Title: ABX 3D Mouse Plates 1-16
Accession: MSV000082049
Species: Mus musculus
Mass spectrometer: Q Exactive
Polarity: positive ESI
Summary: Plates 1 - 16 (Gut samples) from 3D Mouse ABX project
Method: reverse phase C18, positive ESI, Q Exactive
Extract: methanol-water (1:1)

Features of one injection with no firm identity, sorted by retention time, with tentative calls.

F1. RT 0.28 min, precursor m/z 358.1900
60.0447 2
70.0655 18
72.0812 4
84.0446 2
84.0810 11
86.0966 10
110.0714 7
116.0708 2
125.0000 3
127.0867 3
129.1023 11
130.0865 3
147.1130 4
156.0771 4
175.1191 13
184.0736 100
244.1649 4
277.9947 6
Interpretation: By mass alone: 129.1023 C6H13N2O+, 110.0714 C5H8N3+, 86.0966 C5H12N+, 84.0810 C5H10N+, 70.0655 C4H8N+. Commonly read as 70.0655 (proline immonium), though other structures fit.

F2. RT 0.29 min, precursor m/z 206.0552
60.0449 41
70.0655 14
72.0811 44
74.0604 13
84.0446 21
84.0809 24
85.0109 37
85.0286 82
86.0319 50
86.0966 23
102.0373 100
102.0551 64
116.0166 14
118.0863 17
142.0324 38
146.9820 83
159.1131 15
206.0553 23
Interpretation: Ion formula probably C5H14NNaO4P+. A better scan would help confirm this.

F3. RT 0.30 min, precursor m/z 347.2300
70.0655 45 C4H8N+
72.0811 62 C4H10N+
81.0338 16 C5H5O+
84.0445 23 C4H6NO+
84.0810 69 C5H10N+
86.0966 38 C5H12N+
102.0551 24 C4H8NO2+
129.1024 100 C6H13N2O+
130.0500 15 C5H8NO3+
130.0866 37 C6H12NO2+
136.0620 82
147.0766 20 C5H11N2O3+
147.1130 59 C6H15N2O2+
173.0924 14 C7H13N2O3+ loss of C8H18N2O2
173.1288 54 C8H17N2O2+ loss of C7H14N2O3
201.0871 16 C8H13N2O4+ loss of C7H18N2O
201.1235 15 C9H17N2O3+ loss of C6H14N2O2
347.2329 32 C15H31N4O5+ precursor
Interpretation: [M+H]+ of C15H30N4O5; a weak lead is serylisoleucyllysine, CCC(C)C(NC(=O)C(N)CO)C(=O)NC(CCCCN)C(=O)O or something close to it. Likely class: Polypeptides. Estimated probability 0.52.
Candidates for C15H30N4O5 [M+H]+, with the chance of each: isoleucylseryllysine, CCC(C)C(N)C(=O)NC(CO)C(=O)NC(CCCCN)C(=O)O, p=13%; Leu-Ser-Lys, CC(C)CC(N)C(=O)NC(CO)C(=O)NC(CCCCN)C(=O)O, p=9%; serylisoleucyllysine, CCC(C)C(NC(=O)C(N)CO)C(=O)NC(CCCCN)C(=O)O, p=6%; serylleucyllysine, CC(C)CC(NC(=O)C(N)CO)C(=O)NC(CCCCN)C(=O)O, p=5%; other, p=67%

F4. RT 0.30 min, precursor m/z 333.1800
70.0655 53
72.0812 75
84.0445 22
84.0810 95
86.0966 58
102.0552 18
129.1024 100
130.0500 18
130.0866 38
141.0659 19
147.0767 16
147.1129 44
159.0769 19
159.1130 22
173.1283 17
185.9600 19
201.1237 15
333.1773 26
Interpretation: Ranked ion formulas (unconfirmed): C18H25N2O4+, score 0.74. If right, neutral C18H24N2O4, [M+H]+. If C18H25N2O4+: peaks explained: 201.1237 C9H17N2O3+, 173.1283 C8H17N2O2+, 159.1130 C7H15N2O2+, 159.0769 C6H11N2O3+, 147.1129 C6H15N2O2+, 147.0767 C5H11N2O3+, 141.0659 C6H9N2O2+, 130.0866 C6H12NO2+, 130.0500 C5H8NO3+, 129.1024 C6H13N2O+, 102.0552 C4H8NO2+, 86.0966 C5H12N+, 84.0810 C5H10N+, 84.0445 C4H6NO+, 72.0812 C4H10N+, 70.0655 C4H8N+.

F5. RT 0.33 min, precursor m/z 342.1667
70.0655 100 C4H8N+
71.0688 2
72.0811 1
84.0445 2
84.0810 2
102.0550 2
110.0714 6 C5H8N3+
115.0867 2
116.0707 21 C5H10NO2+
129.1023 4 C6H13N2O+
130.0501 1
156.0770 4 C6H10N3O2+ loss of C9H14O4
199.1079 45 C9H15N2O3+ loss of C6H9NO3
200.1113 2
226.1187 1
227.1030 55 C10H15N2O4+ loss of C5H9NO2
228.1063 3
342.1664 5 C15H24N3O6+ precursor
Interpretation: Likely Pro-Glu-Pro, O=C(O)CCC(NC(=O)C1CCCN1)C(=O)N1CCCC1C(=O)O or a close isomer (C15H23N3O6, [M+H]+). Likely class: Polypeptides. Estimated probability 0.73.
Candidates for C15H23N3O6 [M+H]+, with the chance of each: Pro-Glu-Pro, O=C(O)CCC(NC(=O)C1CCCN1)C(=O)N1CCCC1C(=O)O, p=73%; other, p=27%

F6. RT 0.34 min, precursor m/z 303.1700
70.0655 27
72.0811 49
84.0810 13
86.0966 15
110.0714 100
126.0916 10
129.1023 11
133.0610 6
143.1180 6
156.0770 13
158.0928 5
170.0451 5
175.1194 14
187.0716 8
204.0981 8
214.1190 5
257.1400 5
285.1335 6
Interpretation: By mass alone: 143.1180 C7H15N2O+, 129.1023 C6H13N2O+, 126.0916 C7H12NO+, 110.0714 C5H8N3+, 86.0966 C5H12N+, 84.0810 C5H10N+, 72.0811 C4H10N+, 70.0655 C4H8N+. Commonly read as 110.0714 (histidine immonium), 70.0655 (proline immonium), though other structures fit.

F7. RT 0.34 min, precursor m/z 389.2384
70.0655 24 C4H8N+
72.0812 19 C4H10N+
84.0446 16 C4H6NO+
84.0810 79 C5H10N+
86.0966 56 C5H12N+
101.0711 8 C4H9N2O+
102.0552 11 C4H8NO2+
129.1024 100 C6H13N2O+
130.0502 17 C5H8NO3+
130.0865 12 C6H12NO2+
147.0766 27 C5H11N2O3+
147.1131 26 C6H15N2O2+
175.1202 7
197.1295 8 C10H17N2O2+ loss of C7H16N2O4
215.1398 11 C10H19N2O3+ loss of C7H14N2O3
240.1340 7 C11H18N3O3+ loss of C6H15NO3
258.1449 8 C11H20N3O4+ loss of C6H13NO2
371.2322 7
Interpretation: [M+H]+ of C17H32N4O6; a weak lead is glutamylleucyllysine, CC(C)CC(NC(=O)C(N)CCC(=O)O)C(=O)NC(CCCCN)C(=O)O or something close to it. Likely class: Polypeptides. Estimated probability 0.52.
Candidates for C17H32N4O6 [M+H]+, with the chance of each: glutamylleucyllysine, CC(C)CC(NC(=O)C(N)CCC(=O)O)C(=O)NC(CCCCN)C(=O)O, p=21%; leucylglutamyllysine, CC(C)CC(N)C(=O)NC(CCC(=O)O)C(=O)NC(CCCCN)C(=O)O, p=9%; glutamylisoleucyllysine, CCC(C)C(NC(=O)C(N)CCC(=O)O)C(=O)NC(CCCCN)C(=O)O, p=6%; IEK, CCC(C)C(N)C(=O)NC(CCC(=O)O)C(=O)NC(CCCCN)C(=O)O, p=4%; other, p=60%

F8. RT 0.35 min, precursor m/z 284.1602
70.0655 100 C4H8N+
71.0688 2
74.0604 4
84.0810 4
86.0967 6 C5H12N+ loss of C8H10N2O4
110.0714 28 C5H8N3+ loss of C8H14O4
116.0708 63 C5H10NO2+ loss of C8H12N2O2
136.0759 5 C8H10NO+ loss of C5H12N2O3
141.1024 63 C7H13N2O+ loss of C6H9NO3
142.1064 2
152.0569 5
153.0410 18
156.0770 5 C6H10N3O2+ loss of C7H12O2
169.0974 59 C8H13N2O2+ loss of C5H9NO2
170.1018 3
187.1080 23 C8H15N2O3+ loss of C5H7NO
249.0991 2
284.1610 6 C13H22N3O4+ precursor
Interpretation: [M+H]+ of C13H21N3O4; a weak lead is Pro-Ala-Pro, CC(NC(=O)C1CCCN1)C(=O)N1CCCC1C(=O)O or something close to it. Likely class: Polypeptides. Estimated probability 0.66.
Candidates for C13H21N3O4 [M+H]+, with the chance of each: Pro-Ala-Pro, CC(NC(=O)C1CCCN1)C(=O)N1CCCC1C(=O)O, p=66%; other, p=34%
